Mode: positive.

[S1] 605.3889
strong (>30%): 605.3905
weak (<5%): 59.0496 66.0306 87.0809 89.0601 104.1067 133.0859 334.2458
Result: By mass alone: 133.0859 C6H13O3+, 89.0601 C4H9O2+, 87.0809 C5H11O+, 59.0496 C3H7O+. RT = 1524 s

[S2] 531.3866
strong (>30%): 531.3871 [precursor]
weak (<5%): 57.0707 [C4H9+] 66.9786 85.1015 [C6H13+] 89.0602 101.0598 [C5H9O2+] 133.0860 272.8720 336.8053 360.7838 362.7802 431.2255
Result: Likely formula C27H56O8 ([M+Na]+, ion C27H56NaO8+). This scan alone may not settle the call. Estimated probability 0.71. RT = 1523 s.
Chance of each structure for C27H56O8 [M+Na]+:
  CCCCCCCCCCCCCOCCOCCOCCOCCOCCOCCOCCO, p=25%
  other, p=75%

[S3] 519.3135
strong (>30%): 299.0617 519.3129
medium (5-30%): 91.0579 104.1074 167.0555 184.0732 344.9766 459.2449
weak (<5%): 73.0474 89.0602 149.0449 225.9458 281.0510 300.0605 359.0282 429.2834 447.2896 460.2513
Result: Reads as siloxane background ion. This scan alone may not settle the call. Estimated probability 0.93. RT = 1521 s

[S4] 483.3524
strong (>30%): 59.0499 [C3H7O+]
medium (5-30%): 57.0343 [C3H5O+] 89.0602 [C4H9O2+] 101.0601 [C5H9O2+] 117.0912 [C6H13O2+] 133.0860 [C6H13O3+]
weak (<5%): 66.9941 115.0758
Result: Likely PPG (8), CC(O)COC(C)COC(C)COC(C)COC(C)COC(C)COC(C)COC(C)CO or a close isomer (C24H50O9, [M+H]+). Estimated probability 0.90. RT = 1519 s.
Chance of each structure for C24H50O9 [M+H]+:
  PPG (8), CC(O)COC(C)COC(C)COC(C)COC(C)COC(C)COC(C)COC(C)CO, p=25%
  CC(O)COC(C)COC(C)COC(C)COCC(C)OCC(C)OCC(C)OCC(C)O, p=12%
  other, p=63%

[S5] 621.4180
strong (>30%): 621.4201 [precursor]
weak (<5%): 59.0499 [C3H7O+] 89.0603 [C4H9O2+] 133.0862 [C6H13O3+] 497.2887 541.3098
Result: The ion is C30H62NaO11+. Class: Organooxygen compounds. Another ion of the same compound would help confirm this. Estimated probability 0.95. RT = 1519 s

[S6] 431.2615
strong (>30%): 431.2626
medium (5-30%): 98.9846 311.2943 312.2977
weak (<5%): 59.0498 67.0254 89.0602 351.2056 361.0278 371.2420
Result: The ion is C20H40NaO8+. Another ion of the same compound would help confirm this. RT = 1518 s

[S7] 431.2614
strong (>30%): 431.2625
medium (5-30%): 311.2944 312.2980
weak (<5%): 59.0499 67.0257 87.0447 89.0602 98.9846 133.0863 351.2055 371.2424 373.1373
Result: The ion is C20H40NaO8+. Another ion of the same compound would help confirm this. RT = 1523 s

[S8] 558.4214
strong (>30%): 59.0499 [C3H7O+] 117.0912 [C6H13O2+]
medium (5-30%): 57.0342 [C3H5O+] 89.0603 [C4H9O2+] 115.0754 [C6H11O2+] 133.0860 [C6H13O3+] 175.1332 [C9H19O3+]
Result: Tentatively PPG (9), CC(O)COC(C)COC(C)COC(C)COC(C)COC(C)COC(C)COC(C)COC(C)CO (C27H56O10, [M+NH4]+). Class: Organooxygen compounds. Estimated probability 0.58. RT = 1517 s.
Chance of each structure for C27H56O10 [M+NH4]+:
  PPG (9), CC(O)COC(C)COC(C)COC(C)COC(C)COC(C)COC(C)COC(C)COC(C)CO, p=58%
  other, p=42%

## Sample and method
Sample origin: Bathymodiolus gladius
Mass spectrometer: Q Exactive
Preparation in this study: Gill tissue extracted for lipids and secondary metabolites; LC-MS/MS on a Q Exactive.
Material: gill tissue
Project: Bathymodiolus comp
